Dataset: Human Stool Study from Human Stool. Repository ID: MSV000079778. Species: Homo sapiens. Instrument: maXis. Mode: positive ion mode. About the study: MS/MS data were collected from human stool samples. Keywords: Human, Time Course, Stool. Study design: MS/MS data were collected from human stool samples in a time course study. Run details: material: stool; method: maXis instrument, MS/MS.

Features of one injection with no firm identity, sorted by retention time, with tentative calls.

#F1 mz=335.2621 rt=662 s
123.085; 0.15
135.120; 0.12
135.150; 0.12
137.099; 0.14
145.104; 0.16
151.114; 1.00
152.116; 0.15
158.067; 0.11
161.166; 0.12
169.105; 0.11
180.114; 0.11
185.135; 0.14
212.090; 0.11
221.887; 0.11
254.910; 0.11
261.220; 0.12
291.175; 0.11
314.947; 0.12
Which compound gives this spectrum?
Tentative composition C21H35O3+. This scan alone may not settle the call. Much of the strong signal is not assigned to this ion.

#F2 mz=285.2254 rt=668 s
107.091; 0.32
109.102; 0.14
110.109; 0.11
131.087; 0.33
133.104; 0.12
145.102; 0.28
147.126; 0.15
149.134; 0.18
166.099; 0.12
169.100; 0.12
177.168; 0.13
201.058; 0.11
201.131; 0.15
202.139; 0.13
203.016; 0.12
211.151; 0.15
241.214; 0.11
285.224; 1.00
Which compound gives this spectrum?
By mass alone: 149.134 C11H17+, 147.126 C5H15N4O+, 109.102 C8H13+. Formula candidates: C14H29N4O2+ 0.35. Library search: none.

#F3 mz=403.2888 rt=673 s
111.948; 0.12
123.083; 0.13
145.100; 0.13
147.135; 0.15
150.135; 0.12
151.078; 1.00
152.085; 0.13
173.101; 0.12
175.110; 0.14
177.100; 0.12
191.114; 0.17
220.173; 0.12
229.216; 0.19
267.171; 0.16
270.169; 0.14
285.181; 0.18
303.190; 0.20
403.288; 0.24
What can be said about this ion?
Tentative composition C25H39O4+. This scan alone may not settle the call. Much of the strong signal is not assigned to this ion.

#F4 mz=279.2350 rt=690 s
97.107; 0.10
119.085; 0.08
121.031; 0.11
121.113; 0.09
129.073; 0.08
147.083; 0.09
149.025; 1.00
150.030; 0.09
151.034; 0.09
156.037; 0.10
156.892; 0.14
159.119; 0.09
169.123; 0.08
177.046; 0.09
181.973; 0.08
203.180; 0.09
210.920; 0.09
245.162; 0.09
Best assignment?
Tentative composition C18H31O2+. This scan alone may not settle the call. Much of the strong signal is not assigned to this ion.

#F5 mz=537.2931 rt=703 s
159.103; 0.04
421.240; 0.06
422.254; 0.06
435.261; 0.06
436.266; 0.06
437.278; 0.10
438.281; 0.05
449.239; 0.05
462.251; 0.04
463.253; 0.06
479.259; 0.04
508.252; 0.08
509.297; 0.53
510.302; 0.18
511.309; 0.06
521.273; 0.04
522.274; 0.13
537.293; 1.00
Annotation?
Losses from the precursor: CO to 509.297. No formula scored well. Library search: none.

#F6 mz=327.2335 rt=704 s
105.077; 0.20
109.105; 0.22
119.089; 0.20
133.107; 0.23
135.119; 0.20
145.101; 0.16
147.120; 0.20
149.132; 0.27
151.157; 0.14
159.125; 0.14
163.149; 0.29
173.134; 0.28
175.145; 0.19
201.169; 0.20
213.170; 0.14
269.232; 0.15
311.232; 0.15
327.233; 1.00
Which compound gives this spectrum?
Tentative composition C22H31O2+. Much of the strong signal is not assigned to this ion.

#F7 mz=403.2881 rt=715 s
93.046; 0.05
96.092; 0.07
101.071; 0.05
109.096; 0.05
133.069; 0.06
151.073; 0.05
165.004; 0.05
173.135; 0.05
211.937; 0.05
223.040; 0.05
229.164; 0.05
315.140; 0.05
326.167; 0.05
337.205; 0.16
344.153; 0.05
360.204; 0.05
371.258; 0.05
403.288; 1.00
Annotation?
Tentative composition C25H39O4+. This scan alone may not settle the call.

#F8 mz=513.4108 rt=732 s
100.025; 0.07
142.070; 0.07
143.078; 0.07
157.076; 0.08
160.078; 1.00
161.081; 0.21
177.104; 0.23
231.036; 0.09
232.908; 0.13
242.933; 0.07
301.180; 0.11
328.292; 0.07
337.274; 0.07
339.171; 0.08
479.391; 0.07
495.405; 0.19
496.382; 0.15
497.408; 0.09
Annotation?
Tentative composition C32H53N2O3+. This scan alone may not settle the call. Much of the strong signal is not assigned to this ion.

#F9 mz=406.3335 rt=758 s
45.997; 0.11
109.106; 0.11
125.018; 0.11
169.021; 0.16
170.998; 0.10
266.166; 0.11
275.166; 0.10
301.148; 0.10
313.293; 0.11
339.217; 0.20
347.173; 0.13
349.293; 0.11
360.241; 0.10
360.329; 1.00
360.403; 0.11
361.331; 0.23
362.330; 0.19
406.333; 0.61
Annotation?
Losses from the precursor: CH2O2 to 360.329. No formula scored well. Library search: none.

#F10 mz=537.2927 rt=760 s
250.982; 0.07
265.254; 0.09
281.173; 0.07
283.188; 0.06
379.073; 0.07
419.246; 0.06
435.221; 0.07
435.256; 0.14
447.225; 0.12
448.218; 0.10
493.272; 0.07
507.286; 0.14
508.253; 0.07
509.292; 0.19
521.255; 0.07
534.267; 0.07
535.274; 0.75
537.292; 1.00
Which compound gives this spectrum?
Losses from the precursor: CH2O to 507.286. Formula candidates: C25H45O12+ 0.22. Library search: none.

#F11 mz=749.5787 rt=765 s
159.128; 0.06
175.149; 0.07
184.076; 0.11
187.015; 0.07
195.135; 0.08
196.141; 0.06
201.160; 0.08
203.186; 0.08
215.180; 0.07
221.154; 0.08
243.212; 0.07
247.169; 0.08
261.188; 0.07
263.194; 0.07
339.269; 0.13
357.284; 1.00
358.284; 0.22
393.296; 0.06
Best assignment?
Tentative composition C48H77O6+. This scan alone may not settle the call. Much of the strong signal is not assigned to this ion.

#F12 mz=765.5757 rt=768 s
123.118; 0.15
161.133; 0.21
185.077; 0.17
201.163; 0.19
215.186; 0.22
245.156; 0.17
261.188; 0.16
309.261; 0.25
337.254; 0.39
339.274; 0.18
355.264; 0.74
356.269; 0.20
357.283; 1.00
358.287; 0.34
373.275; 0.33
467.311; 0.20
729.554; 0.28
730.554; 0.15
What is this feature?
Losses from the precursor: 2 H2O to 729.554. By mass alone: 123.118 C9H15+. No formula scored well. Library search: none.

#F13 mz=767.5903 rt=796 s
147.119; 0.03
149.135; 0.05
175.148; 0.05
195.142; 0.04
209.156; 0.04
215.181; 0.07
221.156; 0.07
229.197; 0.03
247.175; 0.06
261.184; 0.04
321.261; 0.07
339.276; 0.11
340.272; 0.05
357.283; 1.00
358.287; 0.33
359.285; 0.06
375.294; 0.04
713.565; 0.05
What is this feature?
Tentative composition C48H79O7+. This scan alone may not settle the call.
Fragment ions: 713.565 C45H77O6+ loss of C3H2O; 357.283 C24H37O2+; 221.156 C14H21O2+; 215.181 C16H23+; 175.148 C13H19+
Structure candidates for C48H78O7 [M+H]+, most likely first: CC(CCC(=O)OC1CCC2(C)C(C1)CC(O)C1C2CCC2(C)C(C(C)CCC(=O)O)CCC12)C1CCC2C3C(O)CC4CC(O)CCC4(C)C3CCC12C: 8%; CC(CCC(=O)OC1CCC2(C)C(CCC3C2CC(O)C2(C)C(C(C)CCC(=O)O)CCC32)C1)C1CCC2C3CCC4CC(O)CCC4(C)C3CC(O)C12C: 6%; none of these: 86%

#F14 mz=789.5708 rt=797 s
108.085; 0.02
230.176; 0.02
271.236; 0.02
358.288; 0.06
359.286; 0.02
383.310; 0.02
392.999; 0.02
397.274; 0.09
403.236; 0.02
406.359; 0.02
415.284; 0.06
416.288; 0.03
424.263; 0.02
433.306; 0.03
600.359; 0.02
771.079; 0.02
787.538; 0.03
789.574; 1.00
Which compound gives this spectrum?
Tentatively CC(CCC(=O)O)C1CCC2C3C(O)CC4CC(OC(=O)CCC(C)C5CCC6C7CCC8CC(O)CCC8(C)C7CC(O)C56C)CCC4(C)C3CCC12C or a related isomer (C48H78O7, [M+Na]+). This scan alone may not settle the call.
Fragment ions: 383.310 C21H44NaO4+
Structure candidates for C48H78O7 [M+Na]+, most likely first: CC(CCC(=O)O)C1CCC2C3C(O)CC4CC(OC(=O)CCC(C)C5CCC6C7CCC8CC(O)CCC8(C)C7CC(O)C56C)CCC4(C)C3CCC12C: 11%; CC(CCC(=O)OC1CCC2(C)C(CCC3C2CC(O)C2(C)C(C(C)CCC(=O)O)CCC32)C1)C1CCC2C3CCC4CC(O)CCC4(C)C3CC(O)C12C: 6%; CC(CCC(=O)OC1CCC2(C)C(C1)CC(O)C1C2CCC2(C)C(C(C)CCC(=O)O)CCC12)C1CCC2C3C(O)CC4CC(O)CCC4(C)C3CCC12C: 5%; none of these: 78%

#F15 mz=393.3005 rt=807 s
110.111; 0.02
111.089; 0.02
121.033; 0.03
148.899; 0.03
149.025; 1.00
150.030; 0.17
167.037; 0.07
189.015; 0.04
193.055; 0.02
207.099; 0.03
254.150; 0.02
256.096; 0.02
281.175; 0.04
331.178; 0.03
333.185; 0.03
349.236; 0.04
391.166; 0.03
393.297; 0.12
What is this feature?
Tentative composition C22H42NaO4+. This scan alone may not settle the call. Much of the strong signal is not assigned to this ion.

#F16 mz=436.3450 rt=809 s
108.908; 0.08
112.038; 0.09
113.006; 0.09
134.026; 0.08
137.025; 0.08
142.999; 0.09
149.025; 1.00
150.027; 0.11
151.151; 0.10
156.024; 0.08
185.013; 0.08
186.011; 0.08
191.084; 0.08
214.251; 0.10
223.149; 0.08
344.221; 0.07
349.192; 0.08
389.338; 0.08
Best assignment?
Tentative composition C26H46NO4+. This scan alone may not settle the call.
Fragment ions: 223.149 C17H19+; 214.251 C14H32N+; 191.084 C15H11+; 149.025 C8H5O3+
Structure candidates for C26H42O4 [M+NH4]+, most likely first: Dinonyl phthalate, CCCCCCCCCOC(=O)c1ccccc1C(=O)OCCCCCCCCC: 12%; Octyl decyl phthalate, CCCCCCCCCCOC(=O)c1ccccc1C(=O)OCCCCCCCC: 6%; 2-octadecoxycarbonylbenzoic acid, CCCCCCCCCCCCCCCCCCOC(=O)c1ccccc1C(=O)O: 5%; bis(2-ethylheptyl) benzene-1,2-dicarboxylate, CCCCCC(CC)COC(=O)c1ccccc1C(=O)OCC(CC)CCCCC: 5%; 2-O-(8-methylnonyl) 1-O-octyl benzene-1,2-dicarboxylate, CCCCCCCCOC(=O)c1ccccc1C(=O)OCCCCCCCC(C)C: 3%; none of these: 69%

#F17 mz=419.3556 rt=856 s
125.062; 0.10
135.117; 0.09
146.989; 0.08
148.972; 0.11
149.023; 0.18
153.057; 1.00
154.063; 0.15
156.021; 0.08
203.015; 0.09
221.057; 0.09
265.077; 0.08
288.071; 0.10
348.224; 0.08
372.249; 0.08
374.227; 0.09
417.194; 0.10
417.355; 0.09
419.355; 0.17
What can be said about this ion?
Tentative composition C27H47O3+. This scan alone may not settle the call. Much of the strong signal is not assigned to this ion.

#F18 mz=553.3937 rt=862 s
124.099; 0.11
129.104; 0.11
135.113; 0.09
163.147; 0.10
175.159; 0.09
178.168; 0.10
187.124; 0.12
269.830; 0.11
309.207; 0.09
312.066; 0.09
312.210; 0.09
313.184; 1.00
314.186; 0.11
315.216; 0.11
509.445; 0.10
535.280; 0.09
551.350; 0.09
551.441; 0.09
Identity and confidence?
Tentative composition C35H53O5+. This scan alone may not settle the call.
Fragment ions: 315.216 C17H31O5+; 313.184 C20H25O3+; 309.207 C18H29O4+; 163.147 C12H19+
Structure candidates for C35H52O5 [M+H]+, most likely first: 8-Hydroxyhyperforin 8,1-hemiacetal, CC(C)=CCCC1(C)C(CC=C(C)C)CC2(CC=C(C)C)C(=O)C3(CC=C(C)C)OC2(O)C1(C(=O)C(C)C)C3=O: 10%; none of these: 90%

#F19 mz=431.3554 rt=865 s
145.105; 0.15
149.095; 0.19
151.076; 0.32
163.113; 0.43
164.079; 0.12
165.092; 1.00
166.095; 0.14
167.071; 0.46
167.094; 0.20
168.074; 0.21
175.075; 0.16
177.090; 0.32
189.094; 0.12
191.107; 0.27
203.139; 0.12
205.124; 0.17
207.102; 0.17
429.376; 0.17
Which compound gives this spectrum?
Tentative composition C28H47O3+. This scan alone may not settle the call.
Fragment ions: 207.102 C12H15O3+; 205.124 C13H17O2+; 191.107 C12H15O2+; 177.090 C11H13O2+; 175.075 C11H11O2+; 167.071 C9H11O3+; 165.092 C10H13O2+; 163.113 C11H15O+; 151.076 C9H11O2+; 149.095 C10H13O+

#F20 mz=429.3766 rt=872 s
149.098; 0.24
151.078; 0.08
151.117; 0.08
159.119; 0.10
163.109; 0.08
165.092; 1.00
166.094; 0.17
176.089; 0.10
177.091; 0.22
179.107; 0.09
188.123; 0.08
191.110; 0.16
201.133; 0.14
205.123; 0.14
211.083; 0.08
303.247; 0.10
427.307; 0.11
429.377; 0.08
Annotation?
Composition C29H49O2+; not identified further. This scan alone may not settle the call.
Fragment ions: 429.377 C29H49O2+ (precursor); 205.123 C13H17O2+; 179.107 C11H15O2+; 177.091 C11H13O2+; 165.092 C10H13O2+

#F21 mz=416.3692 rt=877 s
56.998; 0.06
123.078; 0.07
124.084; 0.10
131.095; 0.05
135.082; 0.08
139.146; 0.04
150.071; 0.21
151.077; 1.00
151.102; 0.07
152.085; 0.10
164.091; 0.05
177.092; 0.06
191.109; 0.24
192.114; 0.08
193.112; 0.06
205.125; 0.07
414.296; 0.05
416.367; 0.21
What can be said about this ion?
By mass alone: 56.998 C2HO2+. Formula candidates: C24H50NO4+ 0.09. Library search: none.

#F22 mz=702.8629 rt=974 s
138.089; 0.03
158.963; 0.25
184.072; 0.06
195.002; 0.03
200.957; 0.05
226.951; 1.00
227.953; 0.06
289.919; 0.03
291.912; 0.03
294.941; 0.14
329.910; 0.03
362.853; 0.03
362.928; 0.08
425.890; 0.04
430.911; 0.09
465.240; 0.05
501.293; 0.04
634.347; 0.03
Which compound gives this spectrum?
Reads as salt cluster ion (C10O10F15Na6+).
